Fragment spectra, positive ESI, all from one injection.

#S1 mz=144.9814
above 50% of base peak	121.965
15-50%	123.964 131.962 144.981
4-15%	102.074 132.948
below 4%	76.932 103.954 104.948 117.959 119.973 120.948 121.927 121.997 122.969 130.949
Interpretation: Reads as inorganic or metal-containing ion. Eluted at 544 s.

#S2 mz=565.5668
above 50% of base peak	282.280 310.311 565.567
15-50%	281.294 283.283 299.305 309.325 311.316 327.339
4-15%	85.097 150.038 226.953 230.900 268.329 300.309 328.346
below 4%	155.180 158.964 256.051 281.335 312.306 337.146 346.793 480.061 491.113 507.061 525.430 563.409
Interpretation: [M+H]+ of C36H72N2O2; probably N-[2-(hexadecanoylamino)ethyl]octadecanamide, CCCCCCCCCCCCCCCCCC(=O)NCCNC(=O)CCCCCCCCCCCCCCC or a near isomer. Eluted at 574 s.
Chance of each structure for C36H72N2O2 [M+H]+: N-[2-(hexadecanoylamino)ethyl]octadecanamide, CCCCCCCCCCCCCCCCCC(=O)NCCNC(=O)CCCCCCCCCCCCCCC: 71%; other: 29%
Annotated peaks: m/z 565.567 C36H73N2O2+ (precursor); m/z 327.339 C20H43N2O+; m/z 310.311 C20H40NO+; m/z 309.325 C20H41N2+; m/z 299.305 C18H39N2O+; m/z 282.280 C18H36NO+; m/z 281.294 C18H37N2+

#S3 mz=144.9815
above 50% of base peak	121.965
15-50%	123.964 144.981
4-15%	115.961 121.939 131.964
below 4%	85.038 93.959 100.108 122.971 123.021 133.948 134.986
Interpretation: Reads as inorganic or metal-containing ion. Eluted at 576 s.

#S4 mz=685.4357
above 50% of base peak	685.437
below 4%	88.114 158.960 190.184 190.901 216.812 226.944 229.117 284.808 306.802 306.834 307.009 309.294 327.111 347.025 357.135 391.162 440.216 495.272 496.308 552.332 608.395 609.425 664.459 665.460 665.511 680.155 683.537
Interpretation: Ion formula probably C42H63NaO4P+. This ion alone may not settle the call. Eluted at 593 s.

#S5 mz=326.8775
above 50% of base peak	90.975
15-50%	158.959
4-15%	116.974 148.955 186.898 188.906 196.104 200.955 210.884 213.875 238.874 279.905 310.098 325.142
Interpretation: Likely salt cluster ion: C2H6O6Cl2Na4K+. This scan alone may not settle the call. Eluted at 595 s.

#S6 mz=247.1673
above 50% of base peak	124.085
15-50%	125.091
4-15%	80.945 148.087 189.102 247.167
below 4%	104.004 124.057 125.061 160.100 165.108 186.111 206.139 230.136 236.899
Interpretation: The ion is C12H19N6+. This scan alone may not settle the call. Eluted at 597 s.
Annotated peaks: m/z 247.167 C12H19N6+ (precursor); m/z 148.087 C8H10N3+ (C4H9N3 lost); m/z 124.085 C6H10N3+

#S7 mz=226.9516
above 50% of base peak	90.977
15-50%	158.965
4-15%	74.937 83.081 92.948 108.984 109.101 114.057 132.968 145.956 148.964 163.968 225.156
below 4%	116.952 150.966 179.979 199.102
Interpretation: Likely salt cluster ion: C3HO4F3Na3+. This scan alone may not settle the call. Eluted at 598 s.

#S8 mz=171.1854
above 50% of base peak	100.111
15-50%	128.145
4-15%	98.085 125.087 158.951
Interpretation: C10H23N2+; most likely C10H22N2 as [M+H]+. No structure assigned. Eluted at 601 s.
Annotated peaks: m/z 128.145 C8H18N+ (C2H5N lost); m/z 100.111 C6H14N+ (C4H9N lost)

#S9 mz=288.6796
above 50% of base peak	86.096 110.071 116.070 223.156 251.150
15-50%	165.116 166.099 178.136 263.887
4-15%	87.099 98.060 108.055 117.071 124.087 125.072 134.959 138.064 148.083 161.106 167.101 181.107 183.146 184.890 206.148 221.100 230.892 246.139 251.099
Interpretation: By mass alone: 86.096 C5H12N+. Eluted at 601 s.

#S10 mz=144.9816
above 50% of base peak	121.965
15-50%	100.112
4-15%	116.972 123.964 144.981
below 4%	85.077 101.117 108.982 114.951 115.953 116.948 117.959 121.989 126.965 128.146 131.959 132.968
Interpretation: Reads as inorganic or metal-containing ion. Eluted at 601 s.

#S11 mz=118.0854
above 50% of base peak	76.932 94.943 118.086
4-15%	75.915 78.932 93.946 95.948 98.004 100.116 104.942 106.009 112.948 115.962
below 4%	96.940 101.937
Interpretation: The ion is C5H12NO2+. This scan alone may not settle the call. Eluted at 602 s.

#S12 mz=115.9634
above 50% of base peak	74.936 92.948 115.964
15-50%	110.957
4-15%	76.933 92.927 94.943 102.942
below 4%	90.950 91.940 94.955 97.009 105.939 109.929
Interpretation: Reads as inorganic or metal-containing ion. Eluted at 602 s.

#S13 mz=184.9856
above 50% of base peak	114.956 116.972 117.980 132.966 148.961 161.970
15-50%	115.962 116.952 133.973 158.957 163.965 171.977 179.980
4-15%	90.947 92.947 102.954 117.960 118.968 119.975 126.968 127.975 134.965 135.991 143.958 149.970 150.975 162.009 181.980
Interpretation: Reads as inorganic or metal-containing ion. Eluted at 603 s.

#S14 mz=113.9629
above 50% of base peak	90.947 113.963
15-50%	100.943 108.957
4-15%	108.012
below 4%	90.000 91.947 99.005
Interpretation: Likely iron adduct ion: FeC2H4NO+. This scan alone may not settle the call. Eluted at 607 s.

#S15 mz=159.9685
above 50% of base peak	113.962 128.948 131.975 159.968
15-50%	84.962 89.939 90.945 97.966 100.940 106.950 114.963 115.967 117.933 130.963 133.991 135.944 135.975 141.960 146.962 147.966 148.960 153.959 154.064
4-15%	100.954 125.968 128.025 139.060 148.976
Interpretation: Reads as inorganic or metal-containing ion. This scan alone may not settle the call. Eluted at 607 s.

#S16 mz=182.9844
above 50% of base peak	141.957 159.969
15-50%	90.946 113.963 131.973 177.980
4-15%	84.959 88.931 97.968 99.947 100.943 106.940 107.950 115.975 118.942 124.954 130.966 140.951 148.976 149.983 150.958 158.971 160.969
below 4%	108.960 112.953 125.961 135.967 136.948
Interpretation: Reads as inorganic or metal-containing ion. Eluted at 609 s.

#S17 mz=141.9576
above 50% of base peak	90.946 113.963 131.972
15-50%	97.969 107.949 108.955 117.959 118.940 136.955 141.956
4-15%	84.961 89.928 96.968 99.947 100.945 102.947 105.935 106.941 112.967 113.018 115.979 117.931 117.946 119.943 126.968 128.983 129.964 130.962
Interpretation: Reads as inorganic or metal-containing ion. Eluted at 609 s.

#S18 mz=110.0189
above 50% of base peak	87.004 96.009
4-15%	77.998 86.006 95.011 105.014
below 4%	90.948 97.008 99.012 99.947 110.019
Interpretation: Likely magnesium adduct ion: MgC2H7O2Na+. Eluted at 611 s.

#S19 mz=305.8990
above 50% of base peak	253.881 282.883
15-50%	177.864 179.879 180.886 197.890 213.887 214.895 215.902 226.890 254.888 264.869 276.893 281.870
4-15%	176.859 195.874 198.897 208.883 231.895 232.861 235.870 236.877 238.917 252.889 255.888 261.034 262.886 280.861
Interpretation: Reads as inorganic or metal-containing ion. Eluted at 616 s.

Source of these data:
Source given for the study: Escherichia coli
Instrument: maXis 4G
Preparation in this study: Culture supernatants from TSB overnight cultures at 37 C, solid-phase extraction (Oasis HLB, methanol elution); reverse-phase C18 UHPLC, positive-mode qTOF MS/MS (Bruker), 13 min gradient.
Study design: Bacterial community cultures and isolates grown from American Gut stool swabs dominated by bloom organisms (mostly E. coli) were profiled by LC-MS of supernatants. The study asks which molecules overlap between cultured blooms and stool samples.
Material: culture supernatant
Extract: solid-phase extraction, methanol eluate
Medium: tryptic soy broth
Data set: AMG Bloom Attack
Accession: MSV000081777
